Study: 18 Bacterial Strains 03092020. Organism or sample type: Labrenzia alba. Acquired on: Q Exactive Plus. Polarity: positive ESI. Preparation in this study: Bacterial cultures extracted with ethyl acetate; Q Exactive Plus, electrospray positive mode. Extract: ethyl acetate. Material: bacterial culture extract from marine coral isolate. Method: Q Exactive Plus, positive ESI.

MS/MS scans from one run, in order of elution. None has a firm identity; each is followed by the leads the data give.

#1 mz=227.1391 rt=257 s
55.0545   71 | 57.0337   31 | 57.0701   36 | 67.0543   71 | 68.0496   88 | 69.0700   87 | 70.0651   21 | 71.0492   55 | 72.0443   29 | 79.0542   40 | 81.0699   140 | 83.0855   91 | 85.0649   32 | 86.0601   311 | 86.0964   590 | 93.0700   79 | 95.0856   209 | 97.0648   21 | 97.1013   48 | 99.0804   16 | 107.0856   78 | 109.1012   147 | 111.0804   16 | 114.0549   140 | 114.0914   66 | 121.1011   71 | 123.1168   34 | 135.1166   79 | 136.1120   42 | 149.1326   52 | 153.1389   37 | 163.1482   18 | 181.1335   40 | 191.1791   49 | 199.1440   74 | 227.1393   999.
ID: Tentatively cyclo(L-Leu-L-4-Hyp), CC(C)CC1NC(=O)C2CC(O)CN2C1=O or a related isomer (C11H18N2O3, [M+H]+).
Peak assignments: 227.1393 = C11H19N2O3+ precursor | 199.1440 = C10H19N2O2+ | 181.1335 = C10H17N2O+ | 153.1389 = C9H17N2+ | 136.1120 = C9H14N+ | 135.1166 = C10H15+ | 123.1168 = C9H15+ | 114.0914 = C6H12NO+ | 114.0549 = C5H8NO2+ | 109.1012 = C8H13+ | 107.0856 = C8H11+ | 97.1013 = C7H13+ | 95.0856 = C7H11+ | 93.0700 = C7H9+ | 86.0964 = C5H12N+ | 86.0601 = C4H8NO+ | 85.0649 = C5H9O+ | 83.0855 = C6H11+ | 81.0699 = C6H9+ | 79.0542 = C6H7+ | 72.0443 = C3H6NO+ | 71.0492 = C4H7O+ | 69.0700 = C5H9+ | 68.0496 = C4H6N+ | 67.0543 = C5H7+ | 57.0701 = C4H9+ | 57.0337 = C3H5O+ | 55.0545 = C4H7+
Structure candidates for C11H18N2O3 [M+H]+, most likely first: cyclo(L-Leu-L-4-Hyp), CC(C)CC1NC(=O)C2CC(O)CN2C1=O 0.11 | CC(C)CC1NC(=O)C2C(O)CCN2C1=O 0.06 | CCC(C)C1NC(=O)C2CC(O)CN2C1=O 0.05 | CCC(C)C1NC(=O)C2C(O)CCN2C1=O 0.05 | not listed 0.73

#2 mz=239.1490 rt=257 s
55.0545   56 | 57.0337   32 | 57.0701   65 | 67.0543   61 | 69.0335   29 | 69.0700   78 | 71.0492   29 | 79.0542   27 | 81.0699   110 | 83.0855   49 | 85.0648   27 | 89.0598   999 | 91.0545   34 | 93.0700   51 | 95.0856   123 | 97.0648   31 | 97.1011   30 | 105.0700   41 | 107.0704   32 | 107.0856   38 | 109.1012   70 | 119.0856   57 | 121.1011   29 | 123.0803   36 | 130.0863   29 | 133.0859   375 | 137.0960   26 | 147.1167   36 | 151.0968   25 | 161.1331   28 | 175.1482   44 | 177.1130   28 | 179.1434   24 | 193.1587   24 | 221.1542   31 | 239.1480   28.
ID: [M+H]+ of C10H22O6, probably pentaethylene glycol, OCCOCCOCCOCCOCCO.
Peak assignments: 239.1480 = C10H23O6+ precursor | 133.0859 = C6H13O3+ from *CCOCCOCCO | 119.0856 = C9H11+ | 109.1012 = C8H13+ | 105.0700 = C8H9+ | 95.0856 = C7H11+ | 93.0700 = C7H9+ | 89.0598 = C4H9O2+ from *CCOCCO | 83.0855 = C6H11+ | 81.0699 = C6H9+ | 69.0700 = C5H9+ | 67.0543 = C5H7+ | 57.0701 = C4H9+ | 55.0545 = C4H7+
Structure candidates for C10H22O6 [M+H]+, most likely first: pentaethylene glycol, OCCOCCOCCOCCOCCO 0.83 | not listed 0.17

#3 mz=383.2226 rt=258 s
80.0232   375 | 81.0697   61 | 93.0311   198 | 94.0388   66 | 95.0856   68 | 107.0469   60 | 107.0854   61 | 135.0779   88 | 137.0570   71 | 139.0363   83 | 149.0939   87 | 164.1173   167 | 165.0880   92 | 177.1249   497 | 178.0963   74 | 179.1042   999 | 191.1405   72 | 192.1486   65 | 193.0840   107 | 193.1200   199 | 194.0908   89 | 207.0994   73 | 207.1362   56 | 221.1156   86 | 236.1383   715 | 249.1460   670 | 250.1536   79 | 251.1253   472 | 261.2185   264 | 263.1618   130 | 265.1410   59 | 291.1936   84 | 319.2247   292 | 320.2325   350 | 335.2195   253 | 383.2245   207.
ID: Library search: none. No formula scored well. Losses from the precursor: CH4S to 335.2195. By mass alone: 107.0854 C8H11+, 95.0856 C7H11+, 81.0697 C6H9+.

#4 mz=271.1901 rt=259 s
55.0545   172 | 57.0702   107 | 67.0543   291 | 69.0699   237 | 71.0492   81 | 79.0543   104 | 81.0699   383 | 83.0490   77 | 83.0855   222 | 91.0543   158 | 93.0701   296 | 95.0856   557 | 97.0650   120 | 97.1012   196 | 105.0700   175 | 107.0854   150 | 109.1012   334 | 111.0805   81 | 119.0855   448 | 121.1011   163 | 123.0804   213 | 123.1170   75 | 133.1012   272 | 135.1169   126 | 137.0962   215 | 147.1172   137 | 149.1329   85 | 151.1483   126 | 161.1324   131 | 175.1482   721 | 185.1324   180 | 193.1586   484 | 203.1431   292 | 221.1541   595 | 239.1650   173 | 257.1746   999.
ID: A weak lead: FA 14:2;O2 methyl ester, C15H26O4, [M+H]+.
Peak assignments: 257.1746 = C14H25O4+ | 239.1650 = C14H23O3+ | 221.1541 = C14H21O2+ | 203.1431 = C14H19O+ | 193.1586 = C13H21O+ | 185.1324 = C14H17+ | 175.1482 = C13H19+ | 161.1324 = C12H17+ | 151.1483 = C11H19+ | 149.1329 = C11H17+ | 147.1172 = C11H15+ | 137.0962 = C9H13O+ | 135.1169 = C10H15+ | 133.1012 = C10H13+ | 123.1170 = C9H15+ | 123.0804 = C8H11O+ | 119.0855 = C9H11+ | 111.0805 = C7H11O+ | 109.1012 = C8H13+ | 107.0854 = C8H11+ | 105.0700 = C8H9+ | 97.1012 = C7H13+ | 97.0650 = C6H9O+ | 95.0856 = C7H11+ | 93.0701 = C7H9+ | 91.0543 = C7H7+ | 83.0855 = C6H11+ | 83.0490 = C5H7O+ | 81.0699 = C6H9+ | 79.0543 = C6H7+ | 71.0492 = C4H7O+ | 69.0699 = C5H9+ | 67.0543 = C5H7+ | 57.0702 = C4H9+ | 55.0545 = C4H7+

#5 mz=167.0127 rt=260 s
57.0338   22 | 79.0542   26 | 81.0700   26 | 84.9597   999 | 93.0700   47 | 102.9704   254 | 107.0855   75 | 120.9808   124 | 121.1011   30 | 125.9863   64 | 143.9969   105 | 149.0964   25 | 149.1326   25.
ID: Likely inorganic or metal-containing ion.

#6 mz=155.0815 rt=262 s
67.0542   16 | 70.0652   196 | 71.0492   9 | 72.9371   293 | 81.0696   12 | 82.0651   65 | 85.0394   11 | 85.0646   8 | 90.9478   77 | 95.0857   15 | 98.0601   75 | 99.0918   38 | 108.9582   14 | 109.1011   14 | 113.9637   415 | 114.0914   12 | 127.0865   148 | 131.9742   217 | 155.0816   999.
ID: Ion formula C7H11N2O2+; adduct and structure open.

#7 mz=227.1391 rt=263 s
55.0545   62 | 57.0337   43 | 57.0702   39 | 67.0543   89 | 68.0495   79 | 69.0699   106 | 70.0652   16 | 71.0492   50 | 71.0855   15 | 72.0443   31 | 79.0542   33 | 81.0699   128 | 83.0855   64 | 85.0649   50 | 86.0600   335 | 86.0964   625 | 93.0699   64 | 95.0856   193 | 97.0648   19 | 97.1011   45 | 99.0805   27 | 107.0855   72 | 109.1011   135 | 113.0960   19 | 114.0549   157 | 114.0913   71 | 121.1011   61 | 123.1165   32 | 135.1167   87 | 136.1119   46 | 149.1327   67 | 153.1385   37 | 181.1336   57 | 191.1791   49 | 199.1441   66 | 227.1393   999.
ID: Tentatively cyclo(L-Leu-L-4-Hyp), CC(C)CC1NC(=O)C2CC(O)CN2C1=O or a related isomer (C11H18N2O3, [M+H]+). Class: Carboxylic acids and derivatives.
Peak assignments: 227.1393 = C11H19N2O3+ precursor | 199.1441 = C10H19N2O2+ | 181.1336 = C10H17N2O+ | 153.1385 = C9H17N2+ | 136.1119 = C9H14N+ | 135.1167 = C10H15+ | 123.1165 = C9H15+ | 114.0913 = C6H12NO+ | 114.0549 = C5H8NO2+ | 109.1011 = C8H13+ | 107.0855 = C8H11+ | 99.0805 = C6H11O+ | 97.1011 = C7H13+ | 95.0856 = C7H11+ | 93.0699 = C7H9+ | 86.0964 = C5H12N+ | 86.0600 = C4H8NO+ | 85.0649 = C5H9O+ | 83.0855 = C6H11+ | 81.0699 = C6H9+ | 79.0542 = C6H7+ | 72.0443 = C3H6NO+ | 71.0492 = C4H7O+ | 69.0699 = C5H9+ | 68.0495 = C4H6N+ | 67.0543 = C5H7+ | 57.0702 = C4H9+ | 57.0337 = C3H5O+ | 55.0545 = C4H7+
Structure candidates for C11H18N2O3 [M+H]+, most likely first: cyclo(L-Leu-L-4-Hyp), CC(C)CC1NC(=O)C2CC(O)CN2C1=O 0.11 | CC(C)CC1NC(=O)C2C(O)CCN2C1=O 0.06 | CCC(C)C1NC(=O)C2CC(O)CN2C1=O 0.05 | CCC(C)C1NC(=O)C2C(O)CCN2C1=O 0.05 | not listed 0.73

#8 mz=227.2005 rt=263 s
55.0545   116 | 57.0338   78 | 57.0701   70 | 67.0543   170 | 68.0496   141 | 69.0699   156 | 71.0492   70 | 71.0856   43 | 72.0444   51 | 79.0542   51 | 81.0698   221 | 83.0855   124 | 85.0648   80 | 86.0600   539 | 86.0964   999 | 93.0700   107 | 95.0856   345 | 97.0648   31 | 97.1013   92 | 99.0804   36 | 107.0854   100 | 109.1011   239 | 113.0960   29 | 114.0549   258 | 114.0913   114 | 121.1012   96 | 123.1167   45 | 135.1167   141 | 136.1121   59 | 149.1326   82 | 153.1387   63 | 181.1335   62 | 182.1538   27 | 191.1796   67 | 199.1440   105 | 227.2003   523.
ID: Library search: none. No formula scored well. By mass alone: 153.1387 C9H17N2+, 109.1011 C8H13+, 97.1013 C7H13+, 95.0856 C7H11+, 85.0648 C5H9O+, 83.0855 C6H11+, 81.0698 C6H9+, 71.0492 C4H7O+, 69.0699 C5H9+, 67.0543 C5H7+, 57.0701 C4H9+, 57.0338 C3H5O+, 55.0545 C4H7+.

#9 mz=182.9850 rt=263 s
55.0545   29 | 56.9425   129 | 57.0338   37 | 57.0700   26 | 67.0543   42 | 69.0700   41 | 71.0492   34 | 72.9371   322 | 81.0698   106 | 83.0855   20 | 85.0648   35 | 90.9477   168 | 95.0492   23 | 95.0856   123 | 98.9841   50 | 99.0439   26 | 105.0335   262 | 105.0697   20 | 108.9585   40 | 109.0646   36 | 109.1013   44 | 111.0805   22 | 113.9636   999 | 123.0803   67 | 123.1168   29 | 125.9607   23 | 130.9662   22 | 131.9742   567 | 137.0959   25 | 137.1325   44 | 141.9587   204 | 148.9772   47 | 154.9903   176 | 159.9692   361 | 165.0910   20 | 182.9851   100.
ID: Likely inorganic or metal-containing ion. This scan alone may not settle the call.

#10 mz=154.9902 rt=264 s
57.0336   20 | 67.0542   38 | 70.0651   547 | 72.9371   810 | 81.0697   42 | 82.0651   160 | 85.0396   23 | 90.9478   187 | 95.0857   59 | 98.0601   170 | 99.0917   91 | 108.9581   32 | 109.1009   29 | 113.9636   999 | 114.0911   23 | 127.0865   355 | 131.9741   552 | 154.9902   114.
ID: Probably not a sample metabolite as such: iron adduct ion, FeC4H7N2O+.

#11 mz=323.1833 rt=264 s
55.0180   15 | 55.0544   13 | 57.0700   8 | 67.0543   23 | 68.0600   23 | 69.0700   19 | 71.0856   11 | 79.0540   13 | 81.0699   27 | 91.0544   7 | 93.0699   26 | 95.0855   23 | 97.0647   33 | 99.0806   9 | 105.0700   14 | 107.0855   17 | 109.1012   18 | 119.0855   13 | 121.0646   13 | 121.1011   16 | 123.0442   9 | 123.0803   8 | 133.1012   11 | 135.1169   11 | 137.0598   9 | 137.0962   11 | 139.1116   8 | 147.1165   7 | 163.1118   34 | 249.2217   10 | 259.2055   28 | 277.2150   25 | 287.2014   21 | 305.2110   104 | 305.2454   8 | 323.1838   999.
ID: C16H28NaO5+; most likely C16H28O5 as [M+Na]+. No structure assigned. Another ion of the same compound would help confirm this.
Peak assignments: 323.1838 = C16H28NaO5+ precursor | 163.1118 = C11H15O+ | 147.1165 = C11H15+ | 139.1116 = C9H15O+ | 137.0962 = C9H13O+ | 137.0598 = C8H9O2+ | 135.1169 = C10H15+ | 133.1012 = C10H13+ | 123.0803 = C8H11O+ | 123.0442 = C7H7O2+ | 121.0646 = C8H9O+ | 119.0855 = C9H11+ | 109.1012 = C8H13+ | 107.0855 = C8H11+ | 105.0700 = C8H9+ | 99.0806 = C6H11O+ | 97.0647 = C6H9O+ | 95.0855 = C7H11+ | 93.0699 = C7H9+ | 91.0544 = C7H7+ | 81.0699 = C6H9+ | 79.0540 = C6H7+ | 71.0856 = C5H11+ | 69.0700 = C5H9+ | 67.0543 = C5H7+ | 57.0700 = C4H9+ | 55.0544 = C4H7+ | 55.0180 = C3H3O+

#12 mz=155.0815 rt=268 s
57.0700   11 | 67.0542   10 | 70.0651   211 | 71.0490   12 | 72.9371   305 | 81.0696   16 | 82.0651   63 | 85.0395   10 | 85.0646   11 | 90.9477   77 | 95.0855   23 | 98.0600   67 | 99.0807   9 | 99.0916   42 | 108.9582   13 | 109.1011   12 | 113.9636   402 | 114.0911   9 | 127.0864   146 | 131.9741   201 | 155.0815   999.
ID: Ion formula C7H11N2O2+; adduct and structure open.

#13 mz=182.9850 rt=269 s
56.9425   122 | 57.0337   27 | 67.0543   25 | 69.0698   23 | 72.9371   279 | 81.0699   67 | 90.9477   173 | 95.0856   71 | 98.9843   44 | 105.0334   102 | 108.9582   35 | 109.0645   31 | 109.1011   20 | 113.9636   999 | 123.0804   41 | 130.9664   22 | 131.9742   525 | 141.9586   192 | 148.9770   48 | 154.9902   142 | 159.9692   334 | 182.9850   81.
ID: Likely inorganic or metal-containing ion. This scan alone may not settle the call.

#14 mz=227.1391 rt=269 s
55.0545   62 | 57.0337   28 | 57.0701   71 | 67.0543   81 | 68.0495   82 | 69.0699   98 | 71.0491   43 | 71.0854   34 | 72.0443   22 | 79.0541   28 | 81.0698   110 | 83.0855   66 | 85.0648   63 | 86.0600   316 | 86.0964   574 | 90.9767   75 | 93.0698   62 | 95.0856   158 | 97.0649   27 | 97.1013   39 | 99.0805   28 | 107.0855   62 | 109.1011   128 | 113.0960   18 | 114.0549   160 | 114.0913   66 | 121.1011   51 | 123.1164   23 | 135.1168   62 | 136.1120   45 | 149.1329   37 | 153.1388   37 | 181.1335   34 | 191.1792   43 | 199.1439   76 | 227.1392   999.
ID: Tentatively cyclo(L-Leu-L-4-Hyp), CC(C)CC1NC(=O)C2CC(O)CN2C1=O or a related isomer (C11H18N2O3, [M+H]+). Class: Carboxylic acids and derivatives.
Peak assignments: 227.1392 = C11H19N2O3+ precursor | 199.1439 = C10H19N2O2+ | 181.1335 = C10H17N2O+ | 153.1388 = C9H17N2+ | 136.1120 = C9H14N+ | 135.1168 = C10H15+ | 123.1164 = C9H15+ | 114.0913 = C6H12NO+ | 114.0549 = C5H8NO2+ | 109.1011 = C8H13+ | 107.0855 = C8H11+ | 99.0805 = C6H11O+ | 97.1013 = C7H13+ | 97.0649 = C6H9O+ | 95.0856 = C7H11+ | 93.0698 = C7H9+ | 86.0964 = C5H12N+ | 86.0600 = C4H8NO+ | 85.0648 = C5H9O+ | 83.0855 = C6H11+ | 81.0698 = C6H9+ | 79.0541 = C6H7+ | 71.0854 = C5H11+ | 71.0491 = C4H7O+ | 69.0699 = C5H9+ | 68.0495 = C4H6N+ | 67.0543 = C5H7+ | 57.0701 = C4H9+ | 57.0337 = C3H5O+ | 55.0545 = C4H7+
Structure candidates for C11H18N2O3 [M+H]+, most likely first: cyclo(L-Leu-L-4-Hyp), CC(C)CC1NC(=O)C2CC(O)CN2C1=O 0.11 | CC(C)CC1NC(=O)C2C(O)CCN2C1=O 0.06 | CCC(C)C1NC(=O)C2CC(O)CN2C1=O 0.05 | CCC(C)C1NC(=O)C2C(O)CCN2C1=O 0.05 | not listed 0.73

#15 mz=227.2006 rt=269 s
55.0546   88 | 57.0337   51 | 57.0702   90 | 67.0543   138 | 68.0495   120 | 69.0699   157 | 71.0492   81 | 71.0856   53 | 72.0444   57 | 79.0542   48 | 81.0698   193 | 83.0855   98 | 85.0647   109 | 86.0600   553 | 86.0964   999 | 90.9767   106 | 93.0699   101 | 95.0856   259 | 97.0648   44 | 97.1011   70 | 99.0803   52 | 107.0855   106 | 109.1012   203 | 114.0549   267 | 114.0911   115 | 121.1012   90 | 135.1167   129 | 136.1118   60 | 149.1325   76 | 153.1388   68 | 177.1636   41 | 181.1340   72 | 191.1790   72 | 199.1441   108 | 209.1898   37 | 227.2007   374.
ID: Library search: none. No formula scored well. By mass alone: 153.1388 C9H17N2+, 109.1012 C8H13+, 97.1011 C7H13+, 95.0856 C7H11+, 85.0647 C5H9O+, 83.0855 C6H11+, 81.0698 C6H9+, 71.0856 C5H11+, 71.0492 C4H7O+, 69.0699 C5H9+, 67.0543 C5H7+, 57.0702 C4H9+, 57.0337 C3H5O+, 55.0546 C4H7+.

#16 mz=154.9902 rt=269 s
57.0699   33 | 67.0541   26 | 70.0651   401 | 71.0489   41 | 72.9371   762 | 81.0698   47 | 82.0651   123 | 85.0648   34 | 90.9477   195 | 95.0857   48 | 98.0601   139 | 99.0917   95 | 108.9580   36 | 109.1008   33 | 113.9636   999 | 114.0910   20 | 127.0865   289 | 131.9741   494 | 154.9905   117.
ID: Probably not a sample metabolite as such: iron adduct ion, FeC4H7N2O+.
